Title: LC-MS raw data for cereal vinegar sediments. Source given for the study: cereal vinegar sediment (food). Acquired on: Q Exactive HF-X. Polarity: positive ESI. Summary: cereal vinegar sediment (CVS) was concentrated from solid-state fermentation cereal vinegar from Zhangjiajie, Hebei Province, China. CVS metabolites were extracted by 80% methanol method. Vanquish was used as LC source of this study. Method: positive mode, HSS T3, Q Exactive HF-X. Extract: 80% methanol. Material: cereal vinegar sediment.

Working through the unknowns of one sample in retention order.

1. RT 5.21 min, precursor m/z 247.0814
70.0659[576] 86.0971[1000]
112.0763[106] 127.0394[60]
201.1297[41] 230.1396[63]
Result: By mass alone: 127.0394 C6H7O3+, 112.0763 C6H10NO+, 70.0659 C4H8N+.

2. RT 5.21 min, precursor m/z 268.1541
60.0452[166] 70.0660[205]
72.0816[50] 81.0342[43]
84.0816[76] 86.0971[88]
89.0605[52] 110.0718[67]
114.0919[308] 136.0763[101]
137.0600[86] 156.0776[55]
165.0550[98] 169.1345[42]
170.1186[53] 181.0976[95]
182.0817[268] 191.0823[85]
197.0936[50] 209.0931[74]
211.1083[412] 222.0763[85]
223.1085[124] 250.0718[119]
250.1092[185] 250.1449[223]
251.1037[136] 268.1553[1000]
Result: Tentative composition C14H22NO4+. (p = 0.79).
Annotated peaks: 268.1553: precursor; 250.1449: C14H20NO3+ (H2O lost); 182.0817: C9H12NO3+ (C5H10O lost); 170.1186: C9H16NO2+ (C5H6O2 lost); 165.0550: C9H9O3+; 137.0600: C8H9O2+; 136.0763: C8H10NO+; 114.0919: C6H12NO+; 86.0971: C5H12N+; 84.0816: C5H10N+; 81.0342: C5H5O+; 72.0816: C4H10N+; 70.0660: C4H8N+; 60.0452: C2H6NO+

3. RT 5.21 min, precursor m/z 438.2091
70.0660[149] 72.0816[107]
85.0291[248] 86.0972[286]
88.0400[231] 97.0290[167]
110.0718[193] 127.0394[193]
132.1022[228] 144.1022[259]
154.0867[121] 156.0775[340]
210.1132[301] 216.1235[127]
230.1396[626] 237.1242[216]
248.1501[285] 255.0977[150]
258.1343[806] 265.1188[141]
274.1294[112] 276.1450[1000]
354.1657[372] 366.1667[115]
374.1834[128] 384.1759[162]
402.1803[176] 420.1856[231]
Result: By mass alone: 156.0775 C6H10N3O2+, 154.0867 C8H12NO2+, 144.1022 C7H14NO2+, 132.1022 C6H14NO2+, 127.0394 C6H7O3+, 110.0718 C5H8N3+, 97.0290 C5H5O2+, 88.0400 C3H6NO2+, 86.0972 C5H12N+, 85.0291 C4H5O2+, 72.0816 C4H10N+, 70.0660 C4H8N+.

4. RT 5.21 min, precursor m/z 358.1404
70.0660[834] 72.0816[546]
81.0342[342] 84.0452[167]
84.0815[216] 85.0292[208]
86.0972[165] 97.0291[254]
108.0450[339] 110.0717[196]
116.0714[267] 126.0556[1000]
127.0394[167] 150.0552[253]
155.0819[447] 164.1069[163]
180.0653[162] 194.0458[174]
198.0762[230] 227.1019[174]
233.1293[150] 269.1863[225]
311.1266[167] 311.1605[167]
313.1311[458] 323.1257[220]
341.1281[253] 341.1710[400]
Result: By mass alone: 155.0819 C7H11N2O2+, 150.0552 C8H8NO2+, 127.0394 C6H7O3+, 126.0556 C6H8NO2+, 116.0714 C5H10NO2+, 110.0717 C5H8N3+, 108.0450 C6H6NO+, 97.0291 C5H5O2+, 86.0972 C5H12N+, 85.0292 C4H5O2+, 84.0815 C5H10N+, 84.0452 C4H6NO+, 81.0342 C5H5O+, 72.0816 C4H10N+, 70.0660 C4H8N+.

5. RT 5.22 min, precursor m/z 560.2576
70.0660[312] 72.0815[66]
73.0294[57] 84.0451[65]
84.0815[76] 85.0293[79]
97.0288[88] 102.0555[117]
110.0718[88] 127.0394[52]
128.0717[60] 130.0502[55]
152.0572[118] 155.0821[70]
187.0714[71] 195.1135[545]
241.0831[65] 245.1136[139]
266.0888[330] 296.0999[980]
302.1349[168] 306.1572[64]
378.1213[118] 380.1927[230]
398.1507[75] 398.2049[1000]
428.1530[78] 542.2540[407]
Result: By mass alone: 155.0821 C7H11N2O2+, 130.0502 C5H8NO3+, 128.0717 C6H10NO2+, 127.0394 C6H7O3+, 110.0718 C5H8N3+, 102.0555 C4H8NO2+, 97.0288 C5H5O2+, 85.0293 C4H5O2+, 84.0815 C5H10N+, 84.0451 C4H6NO+, 72.0815 C4H10N+.

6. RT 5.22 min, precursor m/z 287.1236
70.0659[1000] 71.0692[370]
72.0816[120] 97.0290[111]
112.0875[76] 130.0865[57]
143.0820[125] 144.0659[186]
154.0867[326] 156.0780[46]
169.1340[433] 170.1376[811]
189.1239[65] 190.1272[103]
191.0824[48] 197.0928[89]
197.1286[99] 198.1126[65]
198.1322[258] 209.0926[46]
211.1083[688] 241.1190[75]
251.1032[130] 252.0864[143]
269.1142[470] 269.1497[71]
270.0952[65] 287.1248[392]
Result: The ion is C12H19N2O6+. A better scan would help confirm this. (p = 0.96).
Annotated peaks: 287.1248: precursor; 269.1142: C12H17N2O5+ (H2O lost); 251.1032: C12H15N2O4+ (2 H2O lost); 241.1190: C11H17N2O4+ (CH2O2 lost); 211.1083: C10H15N2O3+ (C2H4O3 lost); 209.0926: C10H13N2O3+ (C2H6O3 lost); 198.1126: C10H16NO3+ (C2H3NO3 lost); 197.1286: C10H17N2O2+ (C2H2O4 lost); 197.0928: C9H13N2O3+ (C3H6O3 lost); 191.0824: C10H11N2O2+ (C2H8O4 lost); 189.1239: C8H17N2O3+ (C4H2O3 lost); 169.1340: C9H17N2O+; 154.0867: C8H12NO2+; 144.0659: C6H10NO3+; 143.0820: C6H11N2O2+; 130.0865: C6H12NO2+; 97.0290: C5H5O2+; 72.0816: C4H10N+; 70.0659: C4H8N+

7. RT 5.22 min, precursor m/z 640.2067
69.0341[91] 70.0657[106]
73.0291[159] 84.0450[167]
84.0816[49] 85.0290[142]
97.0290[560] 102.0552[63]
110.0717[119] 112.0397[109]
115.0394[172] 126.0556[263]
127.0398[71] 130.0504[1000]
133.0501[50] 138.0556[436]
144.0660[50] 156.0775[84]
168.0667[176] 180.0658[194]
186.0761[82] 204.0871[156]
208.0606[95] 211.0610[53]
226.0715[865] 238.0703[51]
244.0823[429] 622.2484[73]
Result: By mass alone: 168.0667 C8H10NO3+, 156.0775 C6H10N3O2+, 144.0660 C6H10NO3+, 138.0556 C7H8NO2+, 133.0501 C5H9O4+, 130.0504 C5H8NO3+, 127.0398 C6H7O3+, 126.0556 C6H8NO2+, 115.0394 C5H7O3+, 112.0397 C5H6NO2+, 110.0717 C5H8N3+, 102.0552 C4H8NO2+, 97.0290 C5H5O2+, 85.0290 C4H5O2+, 84.0450 C4H6NO+, 73.0291 C3H5O2+, 70.0657 C4H8N+, 69.0341 C4H5O+.

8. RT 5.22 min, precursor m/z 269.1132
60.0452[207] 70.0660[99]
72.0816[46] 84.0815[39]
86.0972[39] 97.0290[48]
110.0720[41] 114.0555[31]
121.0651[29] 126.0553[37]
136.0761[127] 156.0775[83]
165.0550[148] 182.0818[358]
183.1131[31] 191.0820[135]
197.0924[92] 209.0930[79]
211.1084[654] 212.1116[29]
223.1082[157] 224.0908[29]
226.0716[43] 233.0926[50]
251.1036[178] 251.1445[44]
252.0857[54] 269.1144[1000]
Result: [M+H]+ of C12H16N2O5; probably Ser-Tyr, NC(CO)C(=O)NC(Cc1ccc(O)cc1)C(=O)O or a near isomer. Class: Carboxylic acids and derivatives. (p = 0.74).
Annotated peaks: 269.1144: precursor; 251.1036: C12H15N2O4+ (H2O lost); 233.0926: C12H13N2O3+ (2 H2O lost); 226.0716: C10H12NO5+ (C2H5N lost); 223.1082: C11H15N2O3+ (CH2O2 lost); 211.1084: C10H15N2O3+ (C2H2O2 lost); 209.0930: C10H13N2O3+ (C2H4O2 lost); 197.0924: C9H13N2O3+ (C3H4O2 lost); 191.0820: C10H11N2O2+ (C2H6O3 lost); 183.1131: C9H15N2O2+ (C3H2O3 lost); 182.0818: C9H12NO3+ (C3H5NO2 lost); 165.0550: C9H9O3+; 136.0761: C8H10NO+; 126.0553: C6H8NO2+; 121.0651: C8H9O+; 114.0555: C5H8NO2+; 97.0290: C5H5O2+; 86.0972: C5H12N+; 84.0815: C5H10N+; 72.0816: C4H10N+; 70.0660: C4H8N+; 60.0452: C2H6NO+

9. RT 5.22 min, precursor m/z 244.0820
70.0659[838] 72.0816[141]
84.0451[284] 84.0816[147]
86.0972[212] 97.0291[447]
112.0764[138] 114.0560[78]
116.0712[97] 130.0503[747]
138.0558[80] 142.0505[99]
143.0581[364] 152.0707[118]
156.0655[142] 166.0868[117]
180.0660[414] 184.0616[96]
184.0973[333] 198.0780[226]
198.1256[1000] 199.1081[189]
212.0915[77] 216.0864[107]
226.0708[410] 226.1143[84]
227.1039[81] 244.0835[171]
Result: Ion C10H14NO6+, likely [M+H]+ of C10H13NO6; structure open. Class: Carboxylic acids and derivatives. (p = 0.95).
Annotated peaks: 244.0835: precursor; 198.0780: C9H12NO4+ (CH2O2 lost); 184.0616: C8H10NO4+ (C2H4O2 lost); 180.0660: C9H10NO3+ (CH2O2 + H2O lost); 166.0868: C9H12NO2+ (CH2O4 lost); 156.0655: C7H10NO3+ (C3H4O3 lost); 152.0707: C8H10NO2+ (C2H4O4 lost); 142.0505: C6H8NO3+; 138.0558: C7H8NO2+; 130.0503: C5H8NO3+; 116.0712: C5H10NO2+; 114.0560: C5H8NO2+; 112.0764: C6H10NO+; 97.0291: C5H5O2+; 84.0816: C5H10N+; 84.0451: C4H6NO+; 72.0816: C4H10N+; 70.0659: C4H8N+

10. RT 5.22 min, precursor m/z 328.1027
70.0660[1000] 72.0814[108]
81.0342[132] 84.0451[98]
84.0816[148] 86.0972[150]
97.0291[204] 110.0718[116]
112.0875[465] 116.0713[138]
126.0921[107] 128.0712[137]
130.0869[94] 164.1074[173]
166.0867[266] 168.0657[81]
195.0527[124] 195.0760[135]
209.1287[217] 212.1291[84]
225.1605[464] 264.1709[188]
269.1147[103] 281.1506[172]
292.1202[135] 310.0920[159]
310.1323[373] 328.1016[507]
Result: By mass alone: 164.1074 C10H14NO+, 130.0869 C6H12NO2+, 128.0712 C6H10NO2+, 126.0921 C7H12NO+, 116.0713 C5H10NO2+, 112.0875 C5H10N3+, 110.0718 C5H8N3+, 97.0291 C5H5O2+, 86.0972 C5H12N+, 84.0816 C5H10N+, 84.0451 C4H6NO+, 81.0342 C5H5O+, 72.0814 C4H10N+, 70.0660 C4H8N+.

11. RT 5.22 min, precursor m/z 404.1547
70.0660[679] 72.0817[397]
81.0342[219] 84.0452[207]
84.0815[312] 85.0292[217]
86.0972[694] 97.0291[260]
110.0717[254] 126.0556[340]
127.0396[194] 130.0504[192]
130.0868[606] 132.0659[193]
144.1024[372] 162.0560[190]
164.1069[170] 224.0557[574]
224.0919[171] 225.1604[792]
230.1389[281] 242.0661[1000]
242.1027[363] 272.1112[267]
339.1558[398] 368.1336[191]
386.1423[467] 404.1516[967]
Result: Precursor loses C6H10O5 to 242.1027, C6H12O6 to 224.0919. By mass alone: 144.1024 C7H14NO2+, 132.0659 C5H10NO3+, 130.0868 C6H12NO2+, 130.0504 C5H8NO3+, 127.0396 C6H7O3+, 126.0556 C6H8NO2+, 110.0717 C5H8N3+, 97.0291 C5H5O2+, 86.0972 C5H12N+, 85.0292 C4H5O2+, 84.0815 C5H10N+, 84.0452 C4H6NO+, 81.0342 C5H5O+.

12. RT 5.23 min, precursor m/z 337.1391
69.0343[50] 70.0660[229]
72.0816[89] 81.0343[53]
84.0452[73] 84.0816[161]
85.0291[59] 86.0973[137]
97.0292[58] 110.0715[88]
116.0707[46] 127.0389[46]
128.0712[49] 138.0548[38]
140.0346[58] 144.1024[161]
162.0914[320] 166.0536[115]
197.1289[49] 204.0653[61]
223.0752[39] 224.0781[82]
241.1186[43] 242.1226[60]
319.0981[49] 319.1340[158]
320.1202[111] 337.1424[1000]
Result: Tentative composition C16H21N2O6+. A better scan would help confirm this. (p = 0.79).
Annotated peaks: 337.1424: precursor; 241.1186: C11H17N2O4+ (C5H4O2 lost); 197.1289: C10H17N2O2+; 166.0536: C11H6N2+•; 162.0914: C10H12NO+; 144.1024: C7H14NO2+; 140.0346: C6H6NO3+; 138.0548: C7H8NO2+; 128.0712: C6H10NO2+; 127.0389: C6H7O3+; 116.0707: C5H10NO2+; 97.0292: C5H5O2+; 86.0973: C5H12N+; 85.0291: C4H5O2+; 84.0816: C5H10N+; 84.0452: C4H6NO+; 81.0343: C5H5O+; 72.0816: C4H10N+; 70.0660: C4H8N+; 69.0343: C4H5O+

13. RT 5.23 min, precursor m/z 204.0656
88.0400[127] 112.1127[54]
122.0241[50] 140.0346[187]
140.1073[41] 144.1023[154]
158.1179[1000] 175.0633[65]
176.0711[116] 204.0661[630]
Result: Tentative composition C11H10NO3+. The call may need more than this one scan.

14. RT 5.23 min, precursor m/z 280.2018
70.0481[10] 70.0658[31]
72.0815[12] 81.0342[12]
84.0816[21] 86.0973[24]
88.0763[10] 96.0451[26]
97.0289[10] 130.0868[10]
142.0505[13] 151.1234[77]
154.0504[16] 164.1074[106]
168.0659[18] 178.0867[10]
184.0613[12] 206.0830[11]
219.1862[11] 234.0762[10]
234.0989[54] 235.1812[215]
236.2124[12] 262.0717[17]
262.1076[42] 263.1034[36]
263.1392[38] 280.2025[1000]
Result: Precursor loses CH3NO to 235.1812. By mass alone: 164.1074 C10H14NO+, 151.1234 C9H15N2+, 96.0451 C5H6NO+, 86.0973 C5H12N+, 84.0816 C5H10N+, 81.0342 C5H5O+, 72.0815 C4H10N+, 70.0658 C4H8N+. Formula candidates: C15H26N3O2+ (score 0.48, explains 57%).

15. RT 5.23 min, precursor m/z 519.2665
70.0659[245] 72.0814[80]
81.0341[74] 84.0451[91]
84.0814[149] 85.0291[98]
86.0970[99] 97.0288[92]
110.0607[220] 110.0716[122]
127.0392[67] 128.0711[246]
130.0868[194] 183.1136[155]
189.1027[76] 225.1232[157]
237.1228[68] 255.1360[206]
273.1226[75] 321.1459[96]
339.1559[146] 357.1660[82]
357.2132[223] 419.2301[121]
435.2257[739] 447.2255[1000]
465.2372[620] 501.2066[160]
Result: Precursor loses 3 H2O to 465.2372. By mass alone: 130.0868 C6H12NO2+, 128.0711 C6H10NO2+, 127.0392 C6H7O3+, 110.0716 C5H8N3+, 110.0607 C6H8NO+, 97.0288 C5H5O2+, 86.0970 C5H12N+, 85.0291 C4H5O2+, 84.0814 C5H10N+, 84.0451 C4H6NO+, 81.0341 C5H5O+, 72.0814 C4H10N+, 70.0659 C4H8N+.

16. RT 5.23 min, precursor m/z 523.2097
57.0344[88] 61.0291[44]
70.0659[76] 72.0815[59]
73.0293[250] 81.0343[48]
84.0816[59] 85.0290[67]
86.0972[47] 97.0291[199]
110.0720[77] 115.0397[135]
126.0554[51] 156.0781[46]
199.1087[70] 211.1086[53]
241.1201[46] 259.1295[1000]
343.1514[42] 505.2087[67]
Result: By mass alone: 126.0554 C6H8NO2+, 115.0397 C5H7O3+, 110.0720 C5H8N3+, 97.0291 C5H5O2+, 85.0290 C4H5O2+, 84.0816 C5H10N+, 73.0293 C3H5O2+, 72.0815 C4H10N+, 70.0659 C4H8N+.

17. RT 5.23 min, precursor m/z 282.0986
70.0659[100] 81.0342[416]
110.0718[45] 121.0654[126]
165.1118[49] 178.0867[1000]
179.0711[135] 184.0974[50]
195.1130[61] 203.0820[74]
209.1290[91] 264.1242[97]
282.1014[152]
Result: By mass alone: 121.0654 C8H9O+, 81.0342 C5H5O+, 70.0659 C4H8N+.

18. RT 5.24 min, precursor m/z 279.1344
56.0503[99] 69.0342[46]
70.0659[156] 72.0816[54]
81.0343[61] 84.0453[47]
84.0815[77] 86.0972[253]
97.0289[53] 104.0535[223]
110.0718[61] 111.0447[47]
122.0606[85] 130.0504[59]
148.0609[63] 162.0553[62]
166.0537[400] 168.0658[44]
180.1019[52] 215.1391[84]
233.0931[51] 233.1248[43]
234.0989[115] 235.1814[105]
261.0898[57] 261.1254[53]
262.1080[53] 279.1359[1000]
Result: Precursor loses H2O to 261.1254, C2H6O to 233.0931. By mass alone: 148.0609 C5H10NO4+, 130.0504 C5H8NO3+, 122.0606 C7H8NO+, 111.0447 C6H7O2+, 110.0718 C5H8N3+, 97.0289 C5H5O2+, 86.0972 C5H12N+, 84.0815 C5H10N+, 84.0453 C4H6NO+, 81.0343 C5H5O+, 72.0816 C4H10N+, 70.0659 C4H8N+, 69.0342 C4H5O+, 56.0503 C3H6N+.

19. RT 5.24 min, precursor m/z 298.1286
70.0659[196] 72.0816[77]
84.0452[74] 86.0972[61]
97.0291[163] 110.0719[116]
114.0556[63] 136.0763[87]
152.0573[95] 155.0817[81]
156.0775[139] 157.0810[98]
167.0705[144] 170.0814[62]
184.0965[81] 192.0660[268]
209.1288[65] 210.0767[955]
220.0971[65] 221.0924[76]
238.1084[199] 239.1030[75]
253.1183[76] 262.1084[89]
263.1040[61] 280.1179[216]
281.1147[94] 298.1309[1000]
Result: Tentative composition C14H20NO6+. (p = 0.83).
Annotated peaks: 298.1309: precursor; 262.1084: C14H16NO4+ (2 H2O lost); 238.1084: C12H16NO4+ (C2H4O2 lost); 220.0971: C12H14NO3+ (C2H6O3 lost); 210.0767: C10H12NO4+ (C4H8O2 lost); 192.0660: C10H10NO3+; 170.0814: C8H12NO3+; 167.0705: C9H11O3+; 136.0763: C8H10NO+; 114.0556: C5H8NO2+; 97.0291: C5H5O2+; 86.0972: C5H12N+; 84.0452: C4H6NO+; 72.0816: C4H10N+; 70.0659: C4H8N+
